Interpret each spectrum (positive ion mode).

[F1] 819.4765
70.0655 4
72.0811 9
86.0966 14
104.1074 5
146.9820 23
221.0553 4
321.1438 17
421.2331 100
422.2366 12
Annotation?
Low-mass fragments fit 86.0966 C5H12N+, 72.0811 C4H10N+. It comes off at 392 s.

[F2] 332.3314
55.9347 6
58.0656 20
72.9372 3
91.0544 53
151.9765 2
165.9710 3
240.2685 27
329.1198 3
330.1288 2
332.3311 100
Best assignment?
Formula candidates: C23H42N+ (score 0.78, explains 43%). If C23H42N+: fragment formulas: 240.2685 C16H34N+, 91.0544 C7H7+, 58.0656 C3H8N+. It comes off at 452 s.

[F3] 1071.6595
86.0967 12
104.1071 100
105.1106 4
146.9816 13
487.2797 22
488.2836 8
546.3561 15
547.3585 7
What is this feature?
Low-mass fragments fit 104.1071 C5H14NO+, 86.0967 C5H12N+. Often a marker: 104.1071 (choline); isomers are possible. It comes off at 416 s.

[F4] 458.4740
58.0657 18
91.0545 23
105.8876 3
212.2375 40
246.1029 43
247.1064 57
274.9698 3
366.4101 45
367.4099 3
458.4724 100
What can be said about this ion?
Low-mass fragments fit 91.0545 C7H7+, 58.0657 C3H8N+. Often a marker: 91.0545 (benzyl or tropylium); isomers are possible. It comes off at 538 s.

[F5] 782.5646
57.0704 5 C4H9+
71.0860 7 C5H11+
81.0701 7 C6H9+
83.0859 6 C6H11+
86.0966 53 C5H12N+
95.0856 9 C7H11+
146.9821 100 C2H5NaO4P+
184.0740 54
390.3087 6
599.4986 9
Annotation?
Likely formula C42H82NO8P ([M+Na]+, ion C42H82NNaO8P+). It comes off at 543 s.

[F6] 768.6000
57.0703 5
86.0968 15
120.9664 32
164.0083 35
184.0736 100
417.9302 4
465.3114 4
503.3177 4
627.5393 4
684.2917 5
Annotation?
Low-mass fragments fit 86.0968 C5H12N+, 57.0703 C4H9+. It comes off at 534 s.

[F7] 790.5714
86.0966 46 C5H12N+
91.9260 8
146.9817 27 C2H5NaO4P+
184.0737 100
185.0771 34
186.0779 12
193.0440 7
334.1543 8 C16H26NNaO3P+
495.1171 8
585.7142 7
Best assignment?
Ion formula probably C44H82NNaO7P+. It comes off at 502 s.

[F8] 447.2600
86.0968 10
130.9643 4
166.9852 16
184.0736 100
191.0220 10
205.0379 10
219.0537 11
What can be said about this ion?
Formula candidates: C23H35N4O5+ (score 0.11, explains 82%). Low-mass fragments fit 86.0968 C5H12N+. It comes off at 532 s.

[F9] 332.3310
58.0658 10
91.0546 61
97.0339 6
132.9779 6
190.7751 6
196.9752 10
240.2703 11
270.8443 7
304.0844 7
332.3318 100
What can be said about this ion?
Formula candidates: C23H42N+ (score 0.42, explains 34%). Low-mass fragments fit 91.0546 C7H7+, 58.0658 C3H8N+. Often a marker: 91.0546 (benzyl or tropylium); isomers are possible. It comes off at 552 s.

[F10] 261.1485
57.0704 19 C4H9+
71.0859 17 C5H11+
121.0287 4 C7H5O2+
149.0237 100 C8H5O3+
196.9749 18
214.9852 11
219.9911 12
238.0014 4
What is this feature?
Tentatively MEHP, CCCCC(CC)COC(=O)c1ccccc1C(=O)O (C16H22O4, [M+H-H2O]+). Likely class: Benzene and substituted derivatives. It comes off at 542 s.
Possible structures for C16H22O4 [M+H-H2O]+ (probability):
MEHP, CCCCC(CC)COC(=O)c1ccccc1C(=O)O: 64%
Octyl hydrogen phthalate, CCCCCCCCOC(=O)c1ccccc1C(=O)O: 9%
something else: 27%

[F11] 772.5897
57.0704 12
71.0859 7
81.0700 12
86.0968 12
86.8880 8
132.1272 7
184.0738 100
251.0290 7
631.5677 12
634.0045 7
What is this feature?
Low-mass fragments fit 86.0968 C5H12N+, 81.0700 C6H9+, 71.0859 C5H11+, 57.0704 C4H9+. It comes off at 541 s.

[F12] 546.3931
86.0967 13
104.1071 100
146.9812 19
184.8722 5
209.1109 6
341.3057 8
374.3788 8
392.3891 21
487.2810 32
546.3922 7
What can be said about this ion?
Low-mass fragments fit 104.1071 C5H14NO+, 86.0967 C5H12N+. Often a marker: 104.1071 (choline); isomers are possible. It comes off at 475 s.

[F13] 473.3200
57.0704 10 C4H9+
85.0286 13
97.0285 12
129.9041 6
145.8306 6
249.0688 14 C13H14O3P+
305.1305 36 C17H22O3P+
346.7988 7
361.1936 100 C21H30O3P+
417.2578 31
What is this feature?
Likely formula C29H45O3P ([M+H]+, ion C29H46O3P+). It comes off at 543 s.
Possible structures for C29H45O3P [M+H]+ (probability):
CC(C)(C)c1ccc(OP(C)(=O)Oc2ccc(C(C)(C)C)cc2C(C)(C)C)c(C(C)(C)C)c1: 25%
bis(2,4-ditert-butylphenyl) methyl phosphite, COP(Oc1ccc(C(C)(C)C)cc1C(C)(C)C)Oc1ccc(C(C)(C)C)cc1C(C)(C)C: 14%
Cc1cc(C(C)(C)C)c(OP(O)Oc2ccc(C(C)(C)C)cc2C(C)(C)C)c(C(C)(C)C)c1: 11%
something else: 50%

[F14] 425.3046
57.0340 28 C3H5O+
57.0704 40 C4H9+
71.0858 43 C5H11+
75.0444 100 C3H7O2+
85.1015 10 C6H13+
98.9843 50 H4O4P+
136.0201 6
277.1717 6
343.1961 14
387.4241 6
Best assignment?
Likely the lipid LPA O-18:0 (C21H45O6P, [M+H]+). It comes off at 484 s.

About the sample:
Sample origin: Mus musculus
MS platform: Q Exactive
Method: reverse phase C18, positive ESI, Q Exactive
Extract: methanol-water (1:1)
Study: ABX 3D Mouse Plates 1-16
